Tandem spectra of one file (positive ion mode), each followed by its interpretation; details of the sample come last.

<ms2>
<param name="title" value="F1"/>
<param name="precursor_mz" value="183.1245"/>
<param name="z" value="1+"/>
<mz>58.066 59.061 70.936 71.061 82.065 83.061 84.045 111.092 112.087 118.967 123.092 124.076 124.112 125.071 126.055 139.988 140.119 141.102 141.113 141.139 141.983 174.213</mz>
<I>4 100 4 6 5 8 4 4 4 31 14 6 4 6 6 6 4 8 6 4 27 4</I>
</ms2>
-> Low-mass fragments fit 141.113 C6H13N4+, 125.071 C6H9N2O+, 124.076 C7H10NO+, 123.092 C7H11N2+, 83.061 C4H7N2+, 71.061 C3H7N2+, 59.061 C2H7N2+. No confident formula. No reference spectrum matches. Observed at 7.8 min.

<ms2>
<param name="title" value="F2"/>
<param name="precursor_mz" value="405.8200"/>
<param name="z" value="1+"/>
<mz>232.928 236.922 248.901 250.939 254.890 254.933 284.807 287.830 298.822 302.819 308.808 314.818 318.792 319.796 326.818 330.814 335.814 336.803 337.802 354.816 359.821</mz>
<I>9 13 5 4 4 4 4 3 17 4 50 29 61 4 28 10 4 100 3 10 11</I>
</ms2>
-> Likely inorganic or metal-containing ion. Estimated probability 0.80. Observed at 8.3 min.

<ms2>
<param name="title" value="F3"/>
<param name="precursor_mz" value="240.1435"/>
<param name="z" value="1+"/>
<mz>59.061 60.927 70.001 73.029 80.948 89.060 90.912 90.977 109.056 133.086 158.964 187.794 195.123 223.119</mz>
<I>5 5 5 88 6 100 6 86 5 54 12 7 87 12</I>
<label>"" "" "" "C3H5O2+ (C6H17NO4 lost)" "" "C4H9O2+ (*CCOCCO)" "" "" "" "C6H13O3+ (*CCOCCOCCO)" "" "" "C8H19O5+ (CH3NO lost)" "C9H19O6+ (NH3 lost)"</label>
</ms2>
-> Likely 2-[2-[2-(2-hydroxyethoxy)ethoxy]ethoxy]ethyl formate, O=COCCOCCOCCOCCO (C9H18O6, [M+NH4]+). Class: Carboxylic acids and derivatives. Estimated probability 0.72. Observed at 7.5 min.
Possible structures for C9H18O6 [M+NH4]+ (probability): 0.72 2-[2-[2-(2-hydroxyethoxy)ethoxy]ethoxy]ethyl formate, O=COCCOCCOCCOCCO; 0.28 something else

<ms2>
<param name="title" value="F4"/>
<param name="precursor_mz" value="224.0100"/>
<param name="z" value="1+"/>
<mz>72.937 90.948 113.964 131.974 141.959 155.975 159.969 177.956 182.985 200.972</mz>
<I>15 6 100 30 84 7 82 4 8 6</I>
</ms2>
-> Likely inorganic or metal-containing ion. Estimated probability 0.80. Observed at 8.2 min.

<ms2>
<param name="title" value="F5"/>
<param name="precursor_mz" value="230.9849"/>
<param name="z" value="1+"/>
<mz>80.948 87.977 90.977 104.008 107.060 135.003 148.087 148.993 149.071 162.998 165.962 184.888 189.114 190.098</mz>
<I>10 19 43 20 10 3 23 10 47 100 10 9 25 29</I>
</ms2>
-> No confident formula. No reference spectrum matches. Observed at 7.8 min.

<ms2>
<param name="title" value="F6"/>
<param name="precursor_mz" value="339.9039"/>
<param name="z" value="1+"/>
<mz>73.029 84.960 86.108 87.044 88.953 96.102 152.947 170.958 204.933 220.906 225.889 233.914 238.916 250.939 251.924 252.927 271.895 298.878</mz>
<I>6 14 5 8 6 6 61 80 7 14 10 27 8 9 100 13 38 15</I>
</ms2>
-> Likely inorganic or metal-containing ion. Estimated probability 0.65. Observed at 8.3 min.

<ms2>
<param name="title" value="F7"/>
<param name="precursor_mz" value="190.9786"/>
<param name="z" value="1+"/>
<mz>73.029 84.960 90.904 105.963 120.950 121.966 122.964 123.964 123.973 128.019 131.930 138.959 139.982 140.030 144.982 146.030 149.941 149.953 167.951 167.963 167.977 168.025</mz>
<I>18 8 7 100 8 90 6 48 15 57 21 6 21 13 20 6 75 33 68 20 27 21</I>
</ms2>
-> Likely inorganic or metal-containing ion. Estimated probability 0.65. Observed at 8.4 min.

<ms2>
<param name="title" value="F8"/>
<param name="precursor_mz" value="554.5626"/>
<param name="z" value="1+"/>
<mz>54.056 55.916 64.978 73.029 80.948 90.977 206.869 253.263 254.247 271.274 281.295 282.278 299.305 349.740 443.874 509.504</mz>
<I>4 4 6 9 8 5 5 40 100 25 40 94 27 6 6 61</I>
<label>"" "" "" "C3H5O2+" "" "" "" "C16H33N2+" "C16H32NO+" "C16H35N2O+" "C18H37N2+" "C18H36NO+" "C18H39N2O+" "" "" "C32H65N2O2+ (C2H7N lost)"</label>
</ms2>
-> Best ion formula, uncertain: C34H72N3O2+. This ion alone may not settle the call. Estimated probability 0.72. Observed at 7.3 min.

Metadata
Source given for the study: environmental samples
Mass spectrometer: Q Exactive
Preparation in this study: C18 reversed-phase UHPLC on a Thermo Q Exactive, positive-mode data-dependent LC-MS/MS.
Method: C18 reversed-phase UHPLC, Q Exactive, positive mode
Data set: EMP 500 Metabolomics
MassIVE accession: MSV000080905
